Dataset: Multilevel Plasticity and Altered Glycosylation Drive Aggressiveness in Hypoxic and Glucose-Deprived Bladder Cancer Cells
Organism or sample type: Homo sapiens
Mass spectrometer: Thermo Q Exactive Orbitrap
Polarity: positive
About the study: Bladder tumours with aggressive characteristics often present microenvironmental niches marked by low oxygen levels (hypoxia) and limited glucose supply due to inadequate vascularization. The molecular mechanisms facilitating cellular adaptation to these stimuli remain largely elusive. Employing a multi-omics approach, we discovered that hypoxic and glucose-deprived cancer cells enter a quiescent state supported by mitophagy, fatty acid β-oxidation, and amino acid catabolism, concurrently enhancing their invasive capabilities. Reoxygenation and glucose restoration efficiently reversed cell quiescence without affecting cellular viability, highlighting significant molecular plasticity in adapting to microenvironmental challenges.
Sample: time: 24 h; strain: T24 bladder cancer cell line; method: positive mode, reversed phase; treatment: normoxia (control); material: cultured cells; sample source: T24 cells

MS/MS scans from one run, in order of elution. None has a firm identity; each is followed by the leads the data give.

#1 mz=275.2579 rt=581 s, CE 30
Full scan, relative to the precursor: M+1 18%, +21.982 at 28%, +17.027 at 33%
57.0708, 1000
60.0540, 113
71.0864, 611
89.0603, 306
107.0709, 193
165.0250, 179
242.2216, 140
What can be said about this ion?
Likely 2-(2-dodecoxyethoxy)ethanol, CCCCCCCCCCCCOCCOCCO or a close isomer (C16H34O3, [M+H]+). Class: Organooxygen compounds. Confidence 0.74.
Peak formulas, by exact mass: 107.0709: C4H11O3+; 71.0864: C5H11+; 57.0708: C4H9+
Candidates for C16H34O3 [M+H]+, with the chance of each: 2-(2-dodecoxyethoxy)ethanol, CCCCCCCCCCCCOCCOCCO (0.74); other (0.26)

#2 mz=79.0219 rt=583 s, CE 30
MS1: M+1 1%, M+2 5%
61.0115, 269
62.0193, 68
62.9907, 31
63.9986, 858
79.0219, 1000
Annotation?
Best ion formula, uncertain: C2H7OS+. Confidence 0.90.
Peak formulas, by exact mass: 79.0219: C2H7OS+ precursor; 61.0115: C2H5S+ loss of H2O
Candidates for C2H6OS [M+H]+, with the chance of each: Dimethyl sulfoxide, C[S+](C)[O-] (0.41); 2-Mercaptoethanol, OCCS (0.04); other (0.55)

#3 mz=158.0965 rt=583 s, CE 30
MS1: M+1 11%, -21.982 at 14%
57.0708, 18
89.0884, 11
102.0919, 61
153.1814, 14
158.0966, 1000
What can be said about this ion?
Best ion formula, uncertain: C11H12N+. This scan alone may not settle the call.

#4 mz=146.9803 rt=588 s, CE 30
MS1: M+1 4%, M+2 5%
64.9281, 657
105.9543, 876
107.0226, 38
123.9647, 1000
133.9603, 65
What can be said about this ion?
Likely inorganic or metal-containing ion. Confidence 0.80.

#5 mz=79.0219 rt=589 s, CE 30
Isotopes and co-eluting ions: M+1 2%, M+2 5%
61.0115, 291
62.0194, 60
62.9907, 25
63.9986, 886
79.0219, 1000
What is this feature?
Best ion formula, uncertain: C2H7OS+. Confidence 0.90.
Peak formulas, by exact mass: 79.0219: C2H7OS+ precursor; 61.0115: C2H5S+ loss of H2O
Candidates for C2H6OS [M+H]+, with the chance of each: Dimethyl sulfoxide, C[S+](C)[O-] (0.41); 2-Mercaptoethanol, OCCS (0.04); other (0.55)

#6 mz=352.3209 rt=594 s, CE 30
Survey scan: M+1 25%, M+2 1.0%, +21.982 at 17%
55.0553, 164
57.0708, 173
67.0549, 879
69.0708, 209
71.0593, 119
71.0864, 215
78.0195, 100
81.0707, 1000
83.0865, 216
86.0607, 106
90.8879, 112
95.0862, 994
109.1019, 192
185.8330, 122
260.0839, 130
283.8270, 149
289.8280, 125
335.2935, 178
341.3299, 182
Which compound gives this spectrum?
The ion is C22H42NO2+. Confidence 1.00.
Peak formulas, by exact mass: 109.1019: C8H13+; 95.0862: C7H11+; 83.0865: C6H11+; 81.0707: C6H9+; 71.0864: C5H11+; 69.0708: C5H9+; 67.0549: C5H7+; 57.0708: C4H9+; 55.0553: C4H7+

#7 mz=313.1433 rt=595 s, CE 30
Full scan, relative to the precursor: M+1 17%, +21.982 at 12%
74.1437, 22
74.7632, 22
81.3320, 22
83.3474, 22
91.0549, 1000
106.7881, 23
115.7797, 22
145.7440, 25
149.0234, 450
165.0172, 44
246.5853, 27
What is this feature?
Benzyl butyl phthalate, CCCCOC(=O)c1ccccc1C(=O)OCc1ccccc1 or a close isomer (C19H20O4, [M+H]+). Class: Benzene and substituted derivatives. Confidence 0.90.
Peak formulas, by exact mass: 149.0234: C8H5O3+; 91.0549: C7H7+
Candidates for C19H20O4 [M+H]+, with the chance of each: Benzyl butyl phthalate, CCCCOC(=O)c1ccccc1C(=O)OCc1ccccc1 (0.90); other (0.10)

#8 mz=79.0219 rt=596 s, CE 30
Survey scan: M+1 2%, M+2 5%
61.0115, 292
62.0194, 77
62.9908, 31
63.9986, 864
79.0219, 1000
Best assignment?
Best ion formula, uncertain: C2H7OS+. Confidence 0.90.
Peak formulas, by exact mass: 79.0219: C2H7OS+ precursor; 61.0115: C2H5S+ loss of H2O
Candidates for C2H6OS [M+H]+, with the chance of each: Dimethyl sulfoxide, C[S+](C)[O-] (0.41); 2-Mercaptoethanol, OCCS (0.04); other (0.55)

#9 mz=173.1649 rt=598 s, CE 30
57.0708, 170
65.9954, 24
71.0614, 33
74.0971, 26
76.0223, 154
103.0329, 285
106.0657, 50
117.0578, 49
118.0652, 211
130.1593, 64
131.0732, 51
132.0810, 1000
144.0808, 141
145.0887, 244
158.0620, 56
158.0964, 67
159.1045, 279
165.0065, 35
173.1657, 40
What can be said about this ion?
Best ion formula, uncertain: C9H21N2O+. The call may need more than this one scan. Much of the strong signal is not assigned to this ion. The spectrum may be mixed.

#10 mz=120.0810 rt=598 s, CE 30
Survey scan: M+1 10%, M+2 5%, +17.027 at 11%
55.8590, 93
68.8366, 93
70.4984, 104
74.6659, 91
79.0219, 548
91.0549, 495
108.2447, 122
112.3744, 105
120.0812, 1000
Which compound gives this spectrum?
The ion is C8H10N+. This scan alone may not settle the call.

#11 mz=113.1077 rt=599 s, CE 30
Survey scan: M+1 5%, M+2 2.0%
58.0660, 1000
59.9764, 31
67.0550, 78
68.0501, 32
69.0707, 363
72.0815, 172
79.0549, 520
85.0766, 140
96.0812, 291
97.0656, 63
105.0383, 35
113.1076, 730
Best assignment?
Likely formula C6H12N2 ([M+H]+, ion C6H13N2+). Confidence 0.73.
Peak formulas, by exact mass: 113.1076: C6H13N2+ precursor; 96.0812: C6H10N+ loss of NH3; 85.0766: C4H9N2+ loss of C2H4; 72.0815: C4H10N+ loss of C2H3N; 69.0707: C5H9+ loss of CH4N2; 67.0550: C5H7+ loss of CH6N2; 58.0660: C3H8N+ loss of C3H5N

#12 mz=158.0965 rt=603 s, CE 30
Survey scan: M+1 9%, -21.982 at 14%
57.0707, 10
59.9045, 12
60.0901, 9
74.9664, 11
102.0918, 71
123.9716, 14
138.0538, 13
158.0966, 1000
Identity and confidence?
Best ion formula, uncertain: C11H12N+. This scan alone may not settle the call.

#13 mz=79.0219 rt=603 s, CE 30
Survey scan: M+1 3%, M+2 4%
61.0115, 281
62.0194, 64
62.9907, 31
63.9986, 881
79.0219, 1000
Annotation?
Best ion formula, uncertain: C2H7OS+. Confidence 0.90.
Peak formulas, by exact mass: 79.0219: C2H7OS+ precursor; 61.0115: C2H5S+ loss of H2O
Candidates for C2H6OS [M+H]+, with the chance of each: Dimethyl sulfoxide, C[S+](C)[O-] (0.41); 2-Mercaptoethanol, OCCS (0.04); other (0.55)

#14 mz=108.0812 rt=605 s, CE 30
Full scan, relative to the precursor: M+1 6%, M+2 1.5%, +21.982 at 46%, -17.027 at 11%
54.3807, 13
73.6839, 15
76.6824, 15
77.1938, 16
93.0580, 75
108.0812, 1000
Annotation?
Likely formula C7H9N ([M+H]+, ion C7H10N+). This scan alone may not settle the call. Confidence 0.80.
Peak formulas, by exact mass: 108.0812: C7H10N+ precursor; 93.0580: C6H7N+•
Candidates for C7H9N [M+H]+, with the chance of each: 4-Methylaniline, Cc1ccc(N)cc1 (0.20); N-Methylaniline, CNc1ccccc1 (0.07); o-Toluidine, Cc1ccccc1N (0.05); other (0.68)

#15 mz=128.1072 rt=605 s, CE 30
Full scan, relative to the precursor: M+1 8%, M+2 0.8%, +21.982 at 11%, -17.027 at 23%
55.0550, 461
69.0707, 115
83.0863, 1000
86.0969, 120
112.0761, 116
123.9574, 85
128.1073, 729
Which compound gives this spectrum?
Tentatively N-Cyclohexylformamide, O=CNC1CCCCC1 (C7H13NO, [M+H]+). Confidence 0.54.
Peak formulas, by exact mass: 128.1073: C7H14NO+ precursor; 112.0761: C6H10NO+ loss of CH4; 86.0969: C5H12N+ loss of C2H2O; 83.0863: C6H11+ loss of CH3NO; 69.0707: C5H9+ loss of C2H5NO; 55.0550: C4H7+ loss of C3H7NO
Candidates for C7H13NO [M+H]+, with the chance of each: N-Cyclohexylformamide, O=CNC1CCCCC1 (0.54); Cyclohexanecarboxamide, NC(=O)C1CCCCC1 (0.04); other (0.42)

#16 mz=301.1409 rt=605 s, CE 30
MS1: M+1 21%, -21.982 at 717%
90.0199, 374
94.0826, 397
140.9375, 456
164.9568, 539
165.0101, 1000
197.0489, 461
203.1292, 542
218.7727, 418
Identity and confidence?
Best ion formula, uncertain: C16H22NaO4+. This scan alone may not settle the call. Much of the strong signal is not assigned to this ion.

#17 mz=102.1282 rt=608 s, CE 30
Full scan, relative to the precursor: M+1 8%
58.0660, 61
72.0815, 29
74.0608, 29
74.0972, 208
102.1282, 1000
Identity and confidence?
Likely Triethylamine, CCN(CC)CC (C6H15N, [M+H]+). Class: Organonitrogen compounds. Confidence 0.77.
Peak formulas, by exact mass: 102.1282: C6H16N+ precursor; 74.0972: C4H12N+ loss of C2H4; 72.0815: C4H10N+ loss of C2H6; 58.0660: C3H8N+ loss of C3H8
Candidates for C6H15N [M+H]+, with the chance of each: Triethylamine, CCN(CC)CC (0.77); other (0.23)

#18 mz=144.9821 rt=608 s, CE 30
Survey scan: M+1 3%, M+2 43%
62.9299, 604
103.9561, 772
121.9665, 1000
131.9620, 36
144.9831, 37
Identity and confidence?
Likely inorganic or metal-containing ion. Confidence 0.80.

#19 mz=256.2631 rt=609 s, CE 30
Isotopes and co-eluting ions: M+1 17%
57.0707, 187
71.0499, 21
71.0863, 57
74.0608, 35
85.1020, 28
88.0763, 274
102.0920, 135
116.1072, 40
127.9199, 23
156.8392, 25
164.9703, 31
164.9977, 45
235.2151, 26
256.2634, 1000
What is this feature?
Likely Palmitamide, CCCCCCCCCCCCCCCC(N)=O or a close isomer (C16H33NO, [M+H]+). Class: Fatty Acyls. Confidence 0.85.
Peak formulas, by exact mass: 256.2634: C16H34NO+ precursor; 116.1072: C6H14NO+; 102.0920: C5H12NO+; 88.0763: C4H10NO+; 85.1020: C6H13+; 74.0608: C3H8NO+; 71.0863: C5H11+; 71.0499: C4H7O+; 57.0707: C4H9+
Candidates for C16H33NO [M+H]+, with the chance of each: Palmitamide, CCCCCCCCCCCCCCCC(N)=O (0.85); other (0.15)
